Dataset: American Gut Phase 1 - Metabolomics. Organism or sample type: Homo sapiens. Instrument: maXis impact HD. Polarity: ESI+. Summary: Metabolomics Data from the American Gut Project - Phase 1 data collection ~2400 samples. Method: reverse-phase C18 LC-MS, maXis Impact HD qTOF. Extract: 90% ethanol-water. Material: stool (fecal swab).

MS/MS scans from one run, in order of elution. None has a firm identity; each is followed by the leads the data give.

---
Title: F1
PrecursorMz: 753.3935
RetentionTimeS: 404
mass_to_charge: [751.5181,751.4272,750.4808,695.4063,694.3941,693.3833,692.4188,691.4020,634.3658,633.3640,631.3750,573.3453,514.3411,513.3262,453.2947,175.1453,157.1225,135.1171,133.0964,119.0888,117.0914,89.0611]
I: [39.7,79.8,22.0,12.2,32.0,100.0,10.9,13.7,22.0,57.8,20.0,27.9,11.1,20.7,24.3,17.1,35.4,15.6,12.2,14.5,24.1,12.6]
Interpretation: Small ions: 157.1225 C9H17O2+, 135.1171 C10H15+, 133.0964 C5H13N2O2+, 117.0914 C6H13O2+. Formula: undetermined. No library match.

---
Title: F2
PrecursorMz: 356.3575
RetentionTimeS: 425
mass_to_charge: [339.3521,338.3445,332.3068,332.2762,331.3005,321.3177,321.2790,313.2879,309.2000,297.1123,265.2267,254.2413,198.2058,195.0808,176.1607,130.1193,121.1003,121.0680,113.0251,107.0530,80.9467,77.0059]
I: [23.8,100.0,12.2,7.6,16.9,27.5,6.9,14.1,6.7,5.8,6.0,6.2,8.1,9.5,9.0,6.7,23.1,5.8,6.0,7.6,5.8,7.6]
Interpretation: Small ions: 121.1003 C9H13+. Formula: undetermined. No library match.

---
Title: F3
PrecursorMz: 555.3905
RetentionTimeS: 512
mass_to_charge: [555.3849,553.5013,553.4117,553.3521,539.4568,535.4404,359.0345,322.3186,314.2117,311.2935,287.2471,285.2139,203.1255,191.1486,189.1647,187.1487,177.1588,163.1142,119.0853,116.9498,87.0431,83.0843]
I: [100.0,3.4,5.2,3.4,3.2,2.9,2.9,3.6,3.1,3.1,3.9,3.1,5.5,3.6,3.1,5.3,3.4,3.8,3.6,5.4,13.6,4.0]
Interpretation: Small ions: 119.0853 C9H11+, 87.0431 C4H7O2+. Formula: undetermined. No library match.

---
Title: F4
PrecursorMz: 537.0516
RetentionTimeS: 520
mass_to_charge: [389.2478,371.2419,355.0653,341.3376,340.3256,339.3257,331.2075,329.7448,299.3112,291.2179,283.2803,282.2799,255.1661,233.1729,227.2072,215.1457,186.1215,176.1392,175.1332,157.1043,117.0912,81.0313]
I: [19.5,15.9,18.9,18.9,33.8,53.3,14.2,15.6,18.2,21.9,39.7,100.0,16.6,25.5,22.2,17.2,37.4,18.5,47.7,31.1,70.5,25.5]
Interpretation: Small ions: 117.0912 C6H13O2+. Formula: undetermined. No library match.

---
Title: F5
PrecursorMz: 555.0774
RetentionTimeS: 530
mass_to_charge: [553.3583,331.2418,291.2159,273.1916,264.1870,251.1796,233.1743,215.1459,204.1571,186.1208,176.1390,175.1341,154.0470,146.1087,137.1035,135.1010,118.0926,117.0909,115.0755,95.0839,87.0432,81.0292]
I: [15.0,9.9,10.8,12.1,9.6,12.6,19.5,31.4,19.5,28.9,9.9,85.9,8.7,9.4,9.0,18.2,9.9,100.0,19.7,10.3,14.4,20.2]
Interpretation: Small ions: 135.1010 C6H15O3+, 115.0755 C6H11O2+, 87.0432 C4H7O2+. Formula: undetermined. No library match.

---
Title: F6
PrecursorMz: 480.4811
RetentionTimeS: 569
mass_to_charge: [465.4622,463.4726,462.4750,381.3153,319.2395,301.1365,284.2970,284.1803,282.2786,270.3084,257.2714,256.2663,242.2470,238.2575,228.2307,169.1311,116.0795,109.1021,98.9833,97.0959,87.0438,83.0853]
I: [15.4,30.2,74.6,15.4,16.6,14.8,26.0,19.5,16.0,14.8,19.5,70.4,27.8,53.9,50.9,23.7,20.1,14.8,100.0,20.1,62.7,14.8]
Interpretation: Small ions: 87.0438 C4H7O2+, 83.0853 C6H11+. Formula: undetermined. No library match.

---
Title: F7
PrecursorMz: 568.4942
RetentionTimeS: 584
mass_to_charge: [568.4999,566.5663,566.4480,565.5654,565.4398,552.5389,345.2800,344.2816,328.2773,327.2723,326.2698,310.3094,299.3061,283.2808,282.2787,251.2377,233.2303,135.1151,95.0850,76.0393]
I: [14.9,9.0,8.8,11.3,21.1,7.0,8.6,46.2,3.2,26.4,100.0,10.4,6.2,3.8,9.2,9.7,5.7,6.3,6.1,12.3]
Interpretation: Tentatively CC(C)CCCCCCCCCCCC(=O)OC(CCCCCCCCCCCC(C)C)CC(=O)NCC(=O)O or a related isomer (C34H65NO5, [M+H]+). A better scan would help confirm this. (p = 0.51).
Candidates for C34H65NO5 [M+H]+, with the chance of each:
  39% CC(C)CCCCCCCCCCCC(=O)OC(CCCCCCCCCCCC(C)C)CC(=O)NCC(=O)O
  61% other

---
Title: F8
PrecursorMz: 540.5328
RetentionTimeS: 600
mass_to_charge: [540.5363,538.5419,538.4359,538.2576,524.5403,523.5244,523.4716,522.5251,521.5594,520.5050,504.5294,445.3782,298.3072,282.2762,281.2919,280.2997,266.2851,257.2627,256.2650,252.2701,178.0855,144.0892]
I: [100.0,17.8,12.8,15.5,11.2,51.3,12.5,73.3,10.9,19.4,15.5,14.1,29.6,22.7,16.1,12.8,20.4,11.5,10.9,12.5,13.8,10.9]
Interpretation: Fragment formulas: 522.5251 C34H68NO2+, 280.2997 C19H38N+, 266.2851 C18H36N+. Best ion formula, uncertain: C34H70NO3+.

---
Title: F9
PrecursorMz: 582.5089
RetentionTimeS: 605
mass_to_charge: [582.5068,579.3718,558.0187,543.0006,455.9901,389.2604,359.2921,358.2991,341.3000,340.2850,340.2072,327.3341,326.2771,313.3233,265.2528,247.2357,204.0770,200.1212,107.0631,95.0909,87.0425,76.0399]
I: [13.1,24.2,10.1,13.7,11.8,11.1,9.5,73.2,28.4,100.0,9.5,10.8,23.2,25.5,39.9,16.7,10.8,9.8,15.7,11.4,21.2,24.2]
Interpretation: Fragments: 340.2850 C20H38NO3+, 265.2528 C18H33O+. Best ion formula, uncertain: C35H68NO5+.

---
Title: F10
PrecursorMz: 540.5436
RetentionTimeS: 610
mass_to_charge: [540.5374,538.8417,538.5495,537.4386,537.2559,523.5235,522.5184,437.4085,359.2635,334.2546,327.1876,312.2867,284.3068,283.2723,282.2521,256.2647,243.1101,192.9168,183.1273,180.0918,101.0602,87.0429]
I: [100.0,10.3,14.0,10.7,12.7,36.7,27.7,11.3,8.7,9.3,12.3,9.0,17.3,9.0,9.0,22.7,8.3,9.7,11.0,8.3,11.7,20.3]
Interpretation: Small ions: 101.0602 C5H9O2+, 87.0429 C4H7O2+. Formula: undetermined. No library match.

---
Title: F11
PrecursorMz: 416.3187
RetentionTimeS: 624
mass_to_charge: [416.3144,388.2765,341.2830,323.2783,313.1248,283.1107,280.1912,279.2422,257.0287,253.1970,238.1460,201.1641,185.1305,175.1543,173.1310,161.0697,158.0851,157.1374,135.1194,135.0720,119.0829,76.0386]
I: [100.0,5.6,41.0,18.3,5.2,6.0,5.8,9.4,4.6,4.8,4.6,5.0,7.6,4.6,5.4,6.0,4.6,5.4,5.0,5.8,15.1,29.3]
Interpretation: Composition C26H42NO3+; not identified further. A better scan would help confirm this.
